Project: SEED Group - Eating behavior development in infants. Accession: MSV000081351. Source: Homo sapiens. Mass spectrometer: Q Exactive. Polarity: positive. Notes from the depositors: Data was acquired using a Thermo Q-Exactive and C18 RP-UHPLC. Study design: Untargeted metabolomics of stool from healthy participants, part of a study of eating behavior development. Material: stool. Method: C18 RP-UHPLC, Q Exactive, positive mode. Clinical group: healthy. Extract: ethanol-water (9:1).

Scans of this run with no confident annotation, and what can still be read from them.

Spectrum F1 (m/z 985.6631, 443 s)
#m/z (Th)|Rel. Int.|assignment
57.0702|5|C4H9+
59.0495|26|C3H7O+
67.0546|21|C5H7+
71.0494|6|C4H7O+
71.0857|5|C5H11+
79.0542|18|C6H7+
81.0699|21|C6H9+
85.1013|5|C6H13+
87.0439|32|C4H7O2+
89.0597|100|C4H9O2+
91.0541|17|C7H7+
93.0696|22|C7H9+
95.0856|22|C7H11+
105.0697|16|C8H9+
107.0856|18|C8H11+
109.1013|6|C8H13+
117.0697|17|C9H9+
117.0907|7|C6H13O2+
119.0853|17|C9H11+
121.1007|15|C9H13+
131.0700|5|C6H11O3+
131.0852|22|C10H11+
133.0858|52|
133.1014|12|
143.0854|7|C11H11+
145.1010|13|C11H13+
147.1168|6|C11H15+
149.1333|5|C11H17+
157.1014|5|C12H13+
159.1168|7|C12H15+
161.1326|5|C12H17+
171.1165|7|C13H15+
177.1119|17|C8H17O4+
183.1171|6|C14H15+
447.3452|5|
985.6626|43|C48H98NaO18+ precursor
Likely formula C48H98O18 ([M+Na]+, ion C48H98NaO18+). This ion alone may not settle the call.

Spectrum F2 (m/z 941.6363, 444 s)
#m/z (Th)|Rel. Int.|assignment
55.0546|6|C4H7+
57.0339|6|C3H5O+
57.0702|12|C4H9+
59.0495|26|C3H7O+
67.0545|17|C5H7+
69.0700|6|C5H9+
71.0857|16|C5H11+
79.0542|16|C6H7+
81.0699|26|C6H9+
87.0441|35|C4H7O2+
89.0597|100|C4H9O2+
90.0631|13|
91.0543|24|C7H7+
93.0698|20|C7H9+
95.0853|22|C7H11+
105.0695|20|C8H9+
107.0854|12|C8H11+
109.1015|7|C8H13+
117.0697|6|C9H9+
117.0906|7|C6H13O2+
119.0853|15|C9H11+
121.1009|16|C9H13+
131.0852|15|C10H11+
133.0857|57|
133.1011|13|
135.1163|14|C10H15+
145.1008|17|C11H13+
157.1007|12|C12H13+
159.1163|12|C12H15+
161.1321|6|C12H17+
171.1166|6|C13H15+
173.1324|10|C13H17+
177.1115|12|C8H17O4+
183.1162|6|C14H15+
199.1478|6|C15H19+
941.6367|68|C46H94NaO17+ precursor
Tentatively CCCCCCCCCCCCCCOCCOCCOCCOCCOCCOCCOCCOCCOCCOCCOCCOCCOCCOCCOCCOCCO or a related isomer (C46H94O17, [M+Na]+). This ion alone may not settle the call.

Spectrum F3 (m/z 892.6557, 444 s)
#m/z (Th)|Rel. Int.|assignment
87.0441|17|C4H7O2+
89.0596|100|C4H9O2+
131.0701|5|C6H11O3+
133.0858|57|
177.1120|14|C8H17O4+
Tentatively CCCCCCCCCCCCCCOCCOCCOCCOCCOCCOCCOCCOCCOCCOCCOCCOCCOCCOCCOCCO or a related isomer (C44H90O16, [M+NH4]+).
Ranked candidates for C44H90O16 [M+NH4]+: 0.33 CCCCCCCCCCCCCCOCCOCCOCCOCCOCCOCCOCCOCCOCCOCCOCCOCCOCCOCCOCCO | 0.67 something else
